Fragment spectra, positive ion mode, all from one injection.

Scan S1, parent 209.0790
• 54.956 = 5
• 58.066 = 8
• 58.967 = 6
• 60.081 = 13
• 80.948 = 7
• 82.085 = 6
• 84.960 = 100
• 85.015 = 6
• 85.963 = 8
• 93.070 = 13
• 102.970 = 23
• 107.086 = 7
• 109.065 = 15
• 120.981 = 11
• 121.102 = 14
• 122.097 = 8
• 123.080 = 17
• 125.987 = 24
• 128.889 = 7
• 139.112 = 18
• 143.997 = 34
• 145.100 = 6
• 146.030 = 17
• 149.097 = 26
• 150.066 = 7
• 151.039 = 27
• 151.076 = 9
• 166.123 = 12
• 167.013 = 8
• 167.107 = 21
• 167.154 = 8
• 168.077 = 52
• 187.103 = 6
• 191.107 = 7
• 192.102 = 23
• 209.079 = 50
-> Composition C9H14NaO4+; not identified further. This ion alone may not settle the call. Much of the strong signal is not assigned to this ion. Retention 3.5 min.

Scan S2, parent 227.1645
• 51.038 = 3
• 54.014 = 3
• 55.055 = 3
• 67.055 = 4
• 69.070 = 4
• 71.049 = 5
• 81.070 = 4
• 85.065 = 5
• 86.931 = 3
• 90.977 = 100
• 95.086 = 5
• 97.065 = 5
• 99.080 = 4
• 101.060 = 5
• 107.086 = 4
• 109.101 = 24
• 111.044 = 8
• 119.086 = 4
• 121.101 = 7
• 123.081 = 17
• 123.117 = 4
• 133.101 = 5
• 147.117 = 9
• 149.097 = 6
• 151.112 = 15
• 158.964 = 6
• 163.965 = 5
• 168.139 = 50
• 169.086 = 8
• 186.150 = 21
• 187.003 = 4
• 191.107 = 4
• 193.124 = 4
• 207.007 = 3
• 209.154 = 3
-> Likely formula C13H22O3 ([M+H]+, ion C13H23O3+). Much of the strong signal is not assigned to this ion. Retention 3.7 min.

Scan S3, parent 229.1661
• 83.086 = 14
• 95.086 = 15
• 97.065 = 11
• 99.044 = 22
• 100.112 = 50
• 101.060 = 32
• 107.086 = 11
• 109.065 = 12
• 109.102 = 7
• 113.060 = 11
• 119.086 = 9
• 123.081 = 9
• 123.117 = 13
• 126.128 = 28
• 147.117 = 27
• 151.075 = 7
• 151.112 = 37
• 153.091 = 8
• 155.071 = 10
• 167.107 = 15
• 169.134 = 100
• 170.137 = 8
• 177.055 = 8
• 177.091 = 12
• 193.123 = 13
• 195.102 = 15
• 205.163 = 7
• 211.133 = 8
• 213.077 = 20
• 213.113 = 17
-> By mass alone: 169.134 C9H17N2O+, 126.128 C8H16N+, 119.086 C9H11+, 107.086 C8H11+, 100.112 C6H14N+, 95.086 C7H11+, 83.086 C6H11+. Formula candidates: C10H21N4O2+, score 0.24. Retention 3.8 min.

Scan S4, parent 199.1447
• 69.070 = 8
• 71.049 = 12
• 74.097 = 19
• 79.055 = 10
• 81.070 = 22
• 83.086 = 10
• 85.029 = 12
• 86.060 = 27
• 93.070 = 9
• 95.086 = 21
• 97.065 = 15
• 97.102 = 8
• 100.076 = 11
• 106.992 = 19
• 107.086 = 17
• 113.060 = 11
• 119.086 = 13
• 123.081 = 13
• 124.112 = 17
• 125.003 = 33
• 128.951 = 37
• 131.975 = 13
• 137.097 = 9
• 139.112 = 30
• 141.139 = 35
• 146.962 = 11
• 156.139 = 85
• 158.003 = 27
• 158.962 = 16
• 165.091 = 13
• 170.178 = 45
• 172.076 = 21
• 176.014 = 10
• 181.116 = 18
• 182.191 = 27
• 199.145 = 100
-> Ion formula probably C10H19N2O2+. This spectrum alone may not be enough to confirm it. Retention 3.9 min.
Peak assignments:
- 69.070 C5H9+ (C5H10N2O2 lost)
- 71.049 C4H7O+ (C6H12N2O lost)
- 74.097 C4H12N+ (C6H7NO2 lost)
- 79.055 C6H7+ (C4H12N2O2 lost)
- 81.070 C6H9+ (C4H10N2O2 lost)
- 83.086 C6H11+ (C4H8N2O2 lost)
- 85.029 C4H5O2+ (C6H14N2 lost)
- 86.060 C4H8NO+ (C6H11NO lost)
- 93.070 C7H9+ (C3H10N2O2 lost)
- 95.086 C7H11+ (C3H8N2O2 lost)
- 97.065 C6H9O+ (C4H10N2O lost)
- 97.102 C7H13+ (C3H6N2O2 lost)
- 100.076 C5H10NO+ (C5H9NO lost)
- 107.086 C8H11+ (C2H8N2O2 lost)
- 113.060 C6H9O2+ (C4H10N2 lost)
- 119.086 C9H11+ (CH8N2O2 lost)
- 123.081 C8H11O+ (C2H8N2O lost)
- 124.112 C8H14N+ (C2H5NO2 lost)
- 137.097 C9H13O+ (CH6N2O lost)
- 139.112 C9H15O+ (CH4N2O lost)
- 141.139 C8H17N2+ (C2H2O2 lost)
- 156.139 C9H18NO+ (HNCO lost)
- 199.145 precursor

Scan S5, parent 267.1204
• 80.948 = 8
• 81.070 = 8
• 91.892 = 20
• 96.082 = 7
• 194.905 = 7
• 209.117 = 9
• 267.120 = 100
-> Composition C12H20NaO5+; not identified further. This ion alone may not settle the call. Retention 4.0 min.

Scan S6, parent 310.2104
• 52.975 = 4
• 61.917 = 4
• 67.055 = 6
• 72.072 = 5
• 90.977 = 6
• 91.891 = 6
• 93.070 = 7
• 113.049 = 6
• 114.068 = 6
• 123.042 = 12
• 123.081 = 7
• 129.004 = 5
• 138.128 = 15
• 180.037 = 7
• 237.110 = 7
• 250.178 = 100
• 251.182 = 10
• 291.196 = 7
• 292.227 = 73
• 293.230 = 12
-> By mass alone: 138.128 C9H16N+, 93.070 C7H9+, 67.055 C5H7+. Retention 4.2 min.

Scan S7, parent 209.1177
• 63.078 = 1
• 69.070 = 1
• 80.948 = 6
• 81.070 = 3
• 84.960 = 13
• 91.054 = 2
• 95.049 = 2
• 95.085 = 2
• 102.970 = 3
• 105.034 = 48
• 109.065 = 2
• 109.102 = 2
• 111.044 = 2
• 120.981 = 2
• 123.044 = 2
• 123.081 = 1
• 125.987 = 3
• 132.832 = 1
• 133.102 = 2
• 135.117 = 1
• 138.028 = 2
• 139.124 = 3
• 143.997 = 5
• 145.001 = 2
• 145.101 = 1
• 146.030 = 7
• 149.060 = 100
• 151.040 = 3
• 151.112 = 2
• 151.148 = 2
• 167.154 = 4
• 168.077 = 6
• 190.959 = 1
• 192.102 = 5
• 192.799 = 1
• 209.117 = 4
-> Likely formula C12H16O3 ([M+H]+, ion C12H17O3+). Retention 4.2 min.
Peak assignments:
- 105.034 C7H5O+ (C5H12O2 lost)
- 149.060 C9H9O2+ (C3H8O lost)
- 209.117 precursor

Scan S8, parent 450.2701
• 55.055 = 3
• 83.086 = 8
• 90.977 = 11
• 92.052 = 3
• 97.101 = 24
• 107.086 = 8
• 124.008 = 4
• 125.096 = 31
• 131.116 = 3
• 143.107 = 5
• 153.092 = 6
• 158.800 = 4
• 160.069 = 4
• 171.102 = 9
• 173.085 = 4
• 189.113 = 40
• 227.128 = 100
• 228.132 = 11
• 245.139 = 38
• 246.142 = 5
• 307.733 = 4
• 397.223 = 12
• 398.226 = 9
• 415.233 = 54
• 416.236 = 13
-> Ion formula probably C21H40NO9+. Retention 5.0 min.
Peak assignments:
- 83.086 C6H11+
- 97.101 C7H13+
- 107.086 C8H11+
- 125.096 C8H13O+
- 143.107 C8H15O2+
- 153.092 C9H13O2+
- 171.102 C9H15O3+
- 189.113 C9H17O4+
- 227.128 C12H19O4+
- 245.139 C12H21O5+
- 397.223 C21H33O7+ (2 H2O + NH3 lost)
- 415.233 C21H35O8+ (H2O + NH3 lost)

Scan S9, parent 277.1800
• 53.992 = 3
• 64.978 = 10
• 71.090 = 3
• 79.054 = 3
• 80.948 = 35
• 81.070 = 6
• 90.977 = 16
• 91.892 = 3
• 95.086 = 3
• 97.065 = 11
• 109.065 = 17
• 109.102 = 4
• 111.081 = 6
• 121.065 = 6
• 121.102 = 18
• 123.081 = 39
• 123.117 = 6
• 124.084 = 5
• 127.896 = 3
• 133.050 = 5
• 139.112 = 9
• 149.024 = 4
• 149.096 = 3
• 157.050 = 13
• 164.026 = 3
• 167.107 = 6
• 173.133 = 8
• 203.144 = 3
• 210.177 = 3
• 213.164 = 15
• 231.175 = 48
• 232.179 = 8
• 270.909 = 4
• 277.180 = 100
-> [M+H]+ of C17H24O3; best candidate, uncertain: 13-Keto-8(14)-Podocarpen-18-oic acid, CC1(C(=O)O)CCCC2(C)C3CCC(=O)C=C3CCC12. Retention 5.1 min.
Peak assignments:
- 79.054 C6H7+ (C11H18O3 lost)
- 81.070 C6H9+ (C11H16O3 lost)
- 95.086 C7H11+ (C10H14O3 lost)
- 97.065 C6H9O+ (C11H16O2 lost)
- 109.065 C7H9O+ (C10H16O2 lost)
- 109.102 C8H13+ (C9H12O3 lost)
- 111.081 C7H11O+ (C10H14O2 lost)
- 121.065 C8H9O+ (C9H16O2 lost)
- 121.102 C9H13+ (C8H12O3 lost)
- 123.081 C8H11O+ (C9H14O2 lost)
- 123.117 C9H15+ (C8H10O3 lost)
- 139.112 C9H15O+ (C8H10O2 lost)
- 149.024 C8H5O3+ (C9H20 lost)
- 149.096 C10H13O+ (C7H12O2 lost)
- 167.107 C10H15O2+ (C7H10O lost)
- 173.133 C13H17+ (C4H8O3 lost)
- 203.144 C14H19O+ (C3H6O2 lost)
- 213.164 C16H21+ (CH2O2 + H2O lost)
- 231.175 C16H23O+ (CH2O2 lost)
- 277.180 precursor
Structure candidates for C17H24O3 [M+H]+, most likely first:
- 0.55 13-Keto-8(14)-Podocarpen-18-oic acid, CC1(C(=O)O)CCCC2(C)C3CCC(=O)C=C3CCC12
- 0.04 CC1(C(=O)O)CCC2C(CCC3=CC(=O)CCC32C)C1
- 0.03 CC(C)=C1CC(C)(C(=O)O)C23CCCC12CC(=O)CC3
- 0.38 not listed

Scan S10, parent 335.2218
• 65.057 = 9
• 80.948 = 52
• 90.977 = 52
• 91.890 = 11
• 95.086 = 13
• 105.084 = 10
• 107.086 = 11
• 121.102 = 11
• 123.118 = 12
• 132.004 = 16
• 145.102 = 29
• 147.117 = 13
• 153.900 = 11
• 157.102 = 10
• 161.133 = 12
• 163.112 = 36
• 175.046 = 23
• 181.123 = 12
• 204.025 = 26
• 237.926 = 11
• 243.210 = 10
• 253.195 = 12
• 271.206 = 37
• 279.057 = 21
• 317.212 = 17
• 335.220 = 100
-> Precursor loses H2O to 317.212, CH2O2 + H2O to 271.206. By mass alone: 163.112 C11H15O+, 161.133 C12H17+, 157.102 C12H13+, 147.117 C11H15+, 145.102 C11H13+, 123.118 C9H15+, 121.102 C9H13+, 107.086 C8H11+, 95.086 C7H11+. Retention 5.5 min.

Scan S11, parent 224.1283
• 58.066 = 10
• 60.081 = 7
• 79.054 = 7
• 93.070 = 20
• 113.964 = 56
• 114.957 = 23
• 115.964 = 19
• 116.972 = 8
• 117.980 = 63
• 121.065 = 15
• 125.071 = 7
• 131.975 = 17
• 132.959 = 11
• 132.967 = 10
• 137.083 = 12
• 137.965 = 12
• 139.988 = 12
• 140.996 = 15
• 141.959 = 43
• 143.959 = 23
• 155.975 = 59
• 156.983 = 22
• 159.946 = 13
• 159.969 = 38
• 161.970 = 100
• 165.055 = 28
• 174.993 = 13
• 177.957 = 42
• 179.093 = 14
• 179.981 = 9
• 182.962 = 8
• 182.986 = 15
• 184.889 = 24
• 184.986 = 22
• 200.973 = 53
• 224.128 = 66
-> Ion formula probably C12H18NO3+. This scan alone may not settle the call. Much of the strong signal is not assigned to this ion. Retention 7.6 min.

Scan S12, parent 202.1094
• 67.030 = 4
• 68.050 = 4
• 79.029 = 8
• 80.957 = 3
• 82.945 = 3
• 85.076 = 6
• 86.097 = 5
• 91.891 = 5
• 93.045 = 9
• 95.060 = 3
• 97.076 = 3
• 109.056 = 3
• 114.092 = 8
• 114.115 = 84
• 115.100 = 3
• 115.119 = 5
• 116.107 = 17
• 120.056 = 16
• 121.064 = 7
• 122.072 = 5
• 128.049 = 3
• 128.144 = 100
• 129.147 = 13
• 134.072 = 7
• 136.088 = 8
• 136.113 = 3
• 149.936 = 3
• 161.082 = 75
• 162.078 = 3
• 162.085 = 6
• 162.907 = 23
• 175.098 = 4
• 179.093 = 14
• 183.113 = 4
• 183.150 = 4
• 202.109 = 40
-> Composition C10H12N5+; not identified further. This scan alone may not settle the call. Much of the strong signal is not assigned to this ion. Retention 7.6 min.

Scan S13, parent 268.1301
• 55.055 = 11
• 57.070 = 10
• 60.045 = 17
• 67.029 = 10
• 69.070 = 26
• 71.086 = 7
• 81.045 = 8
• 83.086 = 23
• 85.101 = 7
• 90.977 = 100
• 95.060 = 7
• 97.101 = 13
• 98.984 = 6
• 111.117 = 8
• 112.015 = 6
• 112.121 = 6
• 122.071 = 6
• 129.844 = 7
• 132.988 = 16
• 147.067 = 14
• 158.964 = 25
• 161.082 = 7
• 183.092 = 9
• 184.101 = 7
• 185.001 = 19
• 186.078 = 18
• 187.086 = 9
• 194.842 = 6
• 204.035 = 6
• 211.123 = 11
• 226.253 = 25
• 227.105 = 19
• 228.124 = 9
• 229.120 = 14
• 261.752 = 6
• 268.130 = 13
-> By mass alone: 161.082 C8H9N4+, 147.067 C7H7N4+, 122.071 C6H8N3+, 111.117 C8H15+, 97.101 C7H13+, 95.060 C5H7N2+, 85.101 C6H13+, 83.086 C6H11+, 81.045 C4H5N2+, 71.086 C5H11+, 69.070 C5H9+, 67.029 C3H3N2+, 60.045 C2H6NO+, 57.070 C4H9+, 55.055 C4H7+. Retention 9.6 min.

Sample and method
Species: Rattus norvegicus
Acquired on: Q Exactive
Time: baseline
Sex: female
Data set: Nicotine Feeding Response Metabolomics
Keywords: nicotine, untargetted metabolomics
Accession: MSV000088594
